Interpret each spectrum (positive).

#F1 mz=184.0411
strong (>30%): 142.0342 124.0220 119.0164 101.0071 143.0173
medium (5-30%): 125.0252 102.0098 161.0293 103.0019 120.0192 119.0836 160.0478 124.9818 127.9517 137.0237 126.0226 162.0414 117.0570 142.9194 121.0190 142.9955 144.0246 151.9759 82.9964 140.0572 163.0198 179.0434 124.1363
Neutral losses: C2H4O2 to 124.0220. Elutes at 0.2 min.

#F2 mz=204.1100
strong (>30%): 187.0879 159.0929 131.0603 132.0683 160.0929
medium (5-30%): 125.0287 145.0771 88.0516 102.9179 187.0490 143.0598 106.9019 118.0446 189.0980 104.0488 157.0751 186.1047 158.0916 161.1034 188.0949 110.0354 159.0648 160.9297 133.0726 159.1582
Best ion formula, uncertain: C11H14N3O+. A better scan would help confirm this. Elutes at 0.7 min.
Fragment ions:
m/z 187.0879 C11H11N2O+ loss of NH3
m/z 186.1047 C11H12N3+ loss of H2O
m/z 159.0929 C10H11N2+ loss of CH3NO
m/z 157.0751 C10H9N2+ loss of CH5NO
m/z 145.0771 C9H9N2+ loss of C2H5NO
m/z 143.0598 C9H7N2+ loss of C2H7NO
m/z 131.0603 C8H7N2+ loss of C3H7NO
m/z 110.0354 C4H4N3O+ loss of C7H10
m/z 104.0488 C7H6N+
Candidates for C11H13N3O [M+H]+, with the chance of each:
0.28 4-(1H-benzimidazol-2-yl)butanamide, NC(=O)CCCc1nc2ccccc2[nH]1
0.72 something else

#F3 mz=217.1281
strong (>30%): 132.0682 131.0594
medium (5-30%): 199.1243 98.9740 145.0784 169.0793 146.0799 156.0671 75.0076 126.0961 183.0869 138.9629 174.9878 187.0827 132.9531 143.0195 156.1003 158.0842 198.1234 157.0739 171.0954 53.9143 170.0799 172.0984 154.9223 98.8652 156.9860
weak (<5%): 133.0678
Fragments with one fitting formula: 146.0799 C6H12NO3+. Elutes at 2.5 min.

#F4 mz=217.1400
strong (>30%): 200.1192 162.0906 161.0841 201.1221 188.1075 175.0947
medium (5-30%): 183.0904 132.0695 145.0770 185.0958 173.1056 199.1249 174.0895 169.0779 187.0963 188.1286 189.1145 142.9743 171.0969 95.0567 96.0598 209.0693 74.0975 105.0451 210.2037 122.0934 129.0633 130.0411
Neutral losses: C3H6 to 175.0947. Fragments with one fitting formula: 74.0975 C4H12N+. Elutes at 2.7 min.

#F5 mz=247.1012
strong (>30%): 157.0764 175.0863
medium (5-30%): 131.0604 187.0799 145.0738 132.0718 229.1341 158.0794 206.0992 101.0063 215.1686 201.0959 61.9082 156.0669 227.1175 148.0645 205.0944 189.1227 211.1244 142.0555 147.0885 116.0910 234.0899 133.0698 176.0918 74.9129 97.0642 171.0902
Neutral losses: CH2O2 to 201.0959, C2H4O2 to 187.0799. Elutes at 2.7 min.

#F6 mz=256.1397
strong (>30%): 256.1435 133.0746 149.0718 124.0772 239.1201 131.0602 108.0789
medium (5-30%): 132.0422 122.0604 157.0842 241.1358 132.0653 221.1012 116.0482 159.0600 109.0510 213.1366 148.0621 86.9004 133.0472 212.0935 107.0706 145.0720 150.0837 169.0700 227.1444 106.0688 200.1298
Neutral losses: HNCO to 213.1366. Elutes at 3.0 min.

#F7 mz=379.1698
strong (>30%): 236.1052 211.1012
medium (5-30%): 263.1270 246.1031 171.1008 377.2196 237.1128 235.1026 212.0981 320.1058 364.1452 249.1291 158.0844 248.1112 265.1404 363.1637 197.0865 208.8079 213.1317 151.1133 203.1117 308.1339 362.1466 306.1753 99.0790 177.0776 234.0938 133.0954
Neutral losses: NH3 to 362.1466. Fragments with one fitting formula: 151.1133 C10H15O+, 133.0954 C5H13N2O2+. Candidate ion formulas, none certain: C16H23N6O5+, score 0.08. Elutes at 3.4 min.

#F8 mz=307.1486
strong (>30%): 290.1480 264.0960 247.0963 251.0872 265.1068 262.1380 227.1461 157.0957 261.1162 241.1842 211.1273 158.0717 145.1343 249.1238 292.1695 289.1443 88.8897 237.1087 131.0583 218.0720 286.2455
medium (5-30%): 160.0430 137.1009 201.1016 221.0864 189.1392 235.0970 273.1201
Neutral losses: C4H8 to 251.0872. Elutes at 3.8 min.

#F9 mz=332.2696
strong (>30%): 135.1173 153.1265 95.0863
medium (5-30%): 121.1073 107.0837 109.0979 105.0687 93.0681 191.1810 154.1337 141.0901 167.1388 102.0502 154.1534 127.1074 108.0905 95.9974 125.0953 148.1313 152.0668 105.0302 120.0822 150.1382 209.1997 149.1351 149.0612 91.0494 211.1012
Fragments with one fitting formula: 135.1173 C10H15+, 95.0863 C7H11+. Candidate ion formulas, none certain: C20H34N3O+, score 0.15. Elutes at 6.3 min.

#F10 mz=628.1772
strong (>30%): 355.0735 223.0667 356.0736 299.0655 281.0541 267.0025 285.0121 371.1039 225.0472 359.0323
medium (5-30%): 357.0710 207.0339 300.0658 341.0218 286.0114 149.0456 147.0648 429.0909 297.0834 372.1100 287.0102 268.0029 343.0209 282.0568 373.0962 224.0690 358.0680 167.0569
Candidate ion formulas, none certain: C34H30NO11+, score 0.13. Elutes at 9.8 min.

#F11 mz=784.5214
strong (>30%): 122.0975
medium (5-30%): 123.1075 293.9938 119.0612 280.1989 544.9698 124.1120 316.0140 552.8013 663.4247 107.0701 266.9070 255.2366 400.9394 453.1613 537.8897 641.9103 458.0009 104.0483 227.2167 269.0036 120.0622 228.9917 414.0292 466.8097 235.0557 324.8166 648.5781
Fragments with one fitting formula: 122.0975 C8H12N+. Elutes at 10.5 min.

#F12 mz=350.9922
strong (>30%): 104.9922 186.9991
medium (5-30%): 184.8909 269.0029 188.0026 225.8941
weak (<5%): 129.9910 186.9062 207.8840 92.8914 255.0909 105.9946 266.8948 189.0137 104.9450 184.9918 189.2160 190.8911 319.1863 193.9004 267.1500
Candidate ion formulas, none certain: C9H7N2O13+, score 0.14. Elutes at 10.5 min.

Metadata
Instrument: impact
Material: sea surface water
Extract: C18 solid-phase filter
Method: injection 20 uL
Title: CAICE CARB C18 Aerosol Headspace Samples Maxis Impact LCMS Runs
Tags: CAICE
Repository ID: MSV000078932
